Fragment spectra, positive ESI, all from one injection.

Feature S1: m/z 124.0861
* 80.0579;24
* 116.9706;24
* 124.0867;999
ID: The ion is C6H10N3+. A better scan would help confirm this. Eluted at 7.7 min.

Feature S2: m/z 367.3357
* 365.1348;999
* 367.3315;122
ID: The ion is C27H43+. A better scan would help confirm this. Much of the strong signal is not assigned to this ion. Eluted at 7.9 min.

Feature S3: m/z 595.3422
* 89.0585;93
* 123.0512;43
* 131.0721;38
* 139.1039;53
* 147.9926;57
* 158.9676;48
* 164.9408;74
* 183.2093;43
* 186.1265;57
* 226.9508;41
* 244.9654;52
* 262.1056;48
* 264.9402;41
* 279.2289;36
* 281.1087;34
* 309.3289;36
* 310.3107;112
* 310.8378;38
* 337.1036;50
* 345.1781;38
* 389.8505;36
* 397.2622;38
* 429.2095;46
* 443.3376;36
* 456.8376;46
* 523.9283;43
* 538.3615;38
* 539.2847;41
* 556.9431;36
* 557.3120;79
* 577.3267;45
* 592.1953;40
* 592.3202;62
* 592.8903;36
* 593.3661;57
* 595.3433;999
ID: Ion formula probably C30H52NaO10+. This ion alone may not settle the call. Eluted at 7.9 min.

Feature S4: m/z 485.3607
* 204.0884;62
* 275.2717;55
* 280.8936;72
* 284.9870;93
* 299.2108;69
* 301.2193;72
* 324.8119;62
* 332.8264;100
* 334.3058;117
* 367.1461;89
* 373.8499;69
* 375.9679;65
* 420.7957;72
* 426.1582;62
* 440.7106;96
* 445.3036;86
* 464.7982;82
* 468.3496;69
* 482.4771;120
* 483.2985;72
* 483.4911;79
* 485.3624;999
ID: Ion formula probably C29H50NaO4+. This ion alone may not settle the call. Eluted at 7.8 min.

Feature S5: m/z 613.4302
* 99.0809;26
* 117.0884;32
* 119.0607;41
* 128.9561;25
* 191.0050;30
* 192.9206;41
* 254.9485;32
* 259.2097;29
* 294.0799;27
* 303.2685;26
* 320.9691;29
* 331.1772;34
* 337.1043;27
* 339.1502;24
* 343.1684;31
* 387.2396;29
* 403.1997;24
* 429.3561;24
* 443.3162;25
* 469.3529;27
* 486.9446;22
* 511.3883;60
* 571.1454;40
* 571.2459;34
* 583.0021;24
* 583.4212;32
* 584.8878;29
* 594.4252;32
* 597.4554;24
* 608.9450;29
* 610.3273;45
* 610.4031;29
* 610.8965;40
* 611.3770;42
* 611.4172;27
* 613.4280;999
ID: Ion formula probably C32H62NaO9+. This ion alone may not settle the call. Eluted at 7.6 min.

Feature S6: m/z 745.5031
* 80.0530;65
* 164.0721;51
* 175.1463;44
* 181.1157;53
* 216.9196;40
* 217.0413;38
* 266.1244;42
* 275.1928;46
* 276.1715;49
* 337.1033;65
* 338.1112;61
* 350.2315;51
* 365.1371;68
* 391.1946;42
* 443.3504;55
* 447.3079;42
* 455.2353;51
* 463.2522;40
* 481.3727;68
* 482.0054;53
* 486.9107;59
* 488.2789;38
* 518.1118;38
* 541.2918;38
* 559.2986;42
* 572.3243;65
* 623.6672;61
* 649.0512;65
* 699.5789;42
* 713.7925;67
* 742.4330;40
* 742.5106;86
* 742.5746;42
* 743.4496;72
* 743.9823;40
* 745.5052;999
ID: Ion formula probably C38H74NaO12+. A better scan would help confirm this. Eluted at 7.6 min.

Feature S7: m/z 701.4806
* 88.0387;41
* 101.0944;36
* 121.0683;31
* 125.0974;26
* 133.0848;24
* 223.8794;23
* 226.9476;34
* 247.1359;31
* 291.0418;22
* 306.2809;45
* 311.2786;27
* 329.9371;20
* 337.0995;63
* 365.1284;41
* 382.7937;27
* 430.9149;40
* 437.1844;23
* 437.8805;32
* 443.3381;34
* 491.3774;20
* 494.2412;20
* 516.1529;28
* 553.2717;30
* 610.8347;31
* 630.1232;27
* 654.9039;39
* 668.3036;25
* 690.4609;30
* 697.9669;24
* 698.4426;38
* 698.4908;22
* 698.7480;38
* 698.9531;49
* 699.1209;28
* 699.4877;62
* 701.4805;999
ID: Ion formula probably C36H70NaO11+. A better scan would help confirm this. Eluted at 7.6 min.

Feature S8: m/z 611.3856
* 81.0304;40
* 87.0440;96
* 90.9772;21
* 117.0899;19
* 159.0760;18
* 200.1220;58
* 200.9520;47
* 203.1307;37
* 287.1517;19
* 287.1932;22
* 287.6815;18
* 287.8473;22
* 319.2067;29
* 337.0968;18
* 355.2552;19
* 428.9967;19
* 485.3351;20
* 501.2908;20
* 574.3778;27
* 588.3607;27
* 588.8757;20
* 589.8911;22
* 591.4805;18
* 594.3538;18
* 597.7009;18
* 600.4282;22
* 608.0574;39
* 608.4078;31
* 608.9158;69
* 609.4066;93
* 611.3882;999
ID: Small ions: 159.0760 C6H11N2O3+, 87.0440 C4H7O2+. Eluted at 8.0 min.

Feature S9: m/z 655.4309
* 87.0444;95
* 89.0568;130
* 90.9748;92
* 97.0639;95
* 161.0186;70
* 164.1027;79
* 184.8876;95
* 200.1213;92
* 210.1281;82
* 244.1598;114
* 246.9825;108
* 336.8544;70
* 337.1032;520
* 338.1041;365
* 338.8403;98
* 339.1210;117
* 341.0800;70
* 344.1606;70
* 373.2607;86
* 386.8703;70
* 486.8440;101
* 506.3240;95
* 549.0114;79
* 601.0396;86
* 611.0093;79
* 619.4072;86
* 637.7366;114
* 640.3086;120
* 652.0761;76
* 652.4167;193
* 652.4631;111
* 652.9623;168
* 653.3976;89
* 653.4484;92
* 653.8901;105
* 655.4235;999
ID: Neutral losses: 2 H2O to 619.4072. Small ions: 87.0444 C4H7O2+. Eluted at 8.0 min.

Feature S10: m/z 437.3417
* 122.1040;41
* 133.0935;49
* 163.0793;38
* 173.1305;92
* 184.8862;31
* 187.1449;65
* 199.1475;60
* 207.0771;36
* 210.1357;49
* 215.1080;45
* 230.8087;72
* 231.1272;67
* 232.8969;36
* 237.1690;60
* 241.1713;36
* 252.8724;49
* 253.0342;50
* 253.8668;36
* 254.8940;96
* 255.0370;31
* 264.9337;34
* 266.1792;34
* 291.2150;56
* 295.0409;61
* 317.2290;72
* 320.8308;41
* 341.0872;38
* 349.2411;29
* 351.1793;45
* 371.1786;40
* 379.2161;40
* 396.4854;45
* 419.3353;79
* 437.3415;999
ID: Ion formula probably C30H45O2+. A better scan would help confirm this. Eluted at 8.0 min.

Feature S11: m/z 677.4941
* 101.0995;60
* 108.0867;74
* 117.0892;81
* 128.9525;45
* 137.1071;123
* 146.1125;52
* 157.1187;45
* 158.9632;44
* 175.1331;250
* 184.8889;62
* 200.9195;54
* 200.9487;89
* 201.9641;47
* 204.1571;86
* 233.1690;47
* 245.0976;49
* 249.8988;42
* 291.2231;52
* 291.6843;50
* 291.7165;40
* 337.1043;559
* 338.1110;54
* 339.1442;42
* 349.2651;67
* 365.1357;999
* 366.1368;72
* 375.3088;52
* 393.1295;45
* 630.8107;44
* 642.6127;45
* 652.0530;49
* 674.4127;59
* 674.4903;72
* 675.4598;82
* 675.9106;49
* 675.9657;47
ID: Ion formula probably C40H69O8+. A better scan would help confirm this. Eluted at 8.0 min.

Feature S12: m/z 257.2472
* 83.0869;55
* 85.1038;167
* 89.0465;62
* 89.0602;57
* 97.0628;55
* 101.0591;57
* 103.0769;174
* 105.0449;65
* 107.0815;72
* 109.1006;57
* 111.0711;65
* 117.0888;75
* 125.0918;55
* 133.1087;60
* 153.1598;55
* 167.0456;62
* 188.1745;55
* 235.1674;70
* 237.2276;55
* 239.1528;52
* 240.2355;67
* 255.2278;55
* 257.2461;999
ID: Likely formula C16H32O2 ([M+H]+, ion C16H33O2+). Eluted at 7.5 min.

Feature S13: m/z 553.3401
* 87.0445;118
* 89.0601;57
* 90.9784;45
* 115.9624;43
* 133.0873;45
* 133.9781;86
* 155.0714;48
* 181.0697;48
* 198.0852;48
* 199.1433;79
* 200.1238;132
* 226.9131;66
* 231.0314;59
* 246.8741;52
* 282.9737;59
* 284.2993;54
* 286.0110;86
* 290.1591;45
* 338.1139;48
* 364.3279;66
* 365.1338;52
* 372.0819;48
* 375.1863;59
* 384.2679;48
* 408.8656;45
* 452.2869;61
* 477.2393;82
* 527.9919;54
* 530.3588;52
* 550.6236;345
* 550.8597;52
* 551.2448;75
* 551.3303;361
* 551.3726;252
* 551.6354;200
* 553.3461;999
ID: Small ions: 89.0601 C4H9O2+, 87.0445 C4H7O2+. Eluted at 7.7 min.

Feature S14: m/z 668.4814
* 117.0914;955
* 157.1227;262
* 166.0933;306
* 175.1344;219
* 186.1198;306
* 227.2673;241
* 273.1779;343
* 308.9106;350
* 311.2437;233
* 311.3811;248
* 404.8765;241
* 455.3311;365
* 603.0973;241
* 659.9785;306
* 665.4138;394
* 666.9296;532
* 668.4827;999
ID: Small ions: 157.1227 C9H17O2+, 117.0914 C6H13O2+. Eluted at 7.8 min.

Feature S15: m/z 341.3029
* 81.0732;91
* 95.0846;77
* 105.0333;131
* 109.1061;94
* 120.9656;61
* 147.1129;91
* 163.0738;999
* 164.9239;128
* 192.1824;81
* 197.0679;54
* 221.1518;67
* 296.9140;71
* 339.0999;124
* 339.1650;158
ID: The ion is C21H41O3+. A better scan would help confirm this. Eluted at 7.5 min.

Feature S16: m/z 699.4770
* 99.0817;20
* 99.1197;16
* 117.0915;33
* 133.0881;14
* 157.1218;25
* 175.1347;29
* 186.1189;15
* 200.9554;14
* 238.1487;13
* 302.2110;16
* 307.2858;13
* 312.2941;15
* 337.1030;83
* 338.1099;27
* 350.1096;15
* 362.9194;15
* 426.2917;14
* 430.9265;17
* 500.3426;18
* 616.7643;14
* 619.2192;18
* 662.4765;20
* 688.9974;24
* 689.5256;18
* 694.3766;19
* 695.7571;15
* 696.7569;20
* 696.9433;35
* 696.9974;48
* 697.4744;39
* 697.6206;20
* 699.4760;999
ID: Ion formula probably C40H68NaO8+. This ion alone may not settle the call. Eluted at 7.9 min.

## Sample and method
Source: Homo sapiens
Instrument: maXis
Material: feces
Project: Danone fermentation study
Accession: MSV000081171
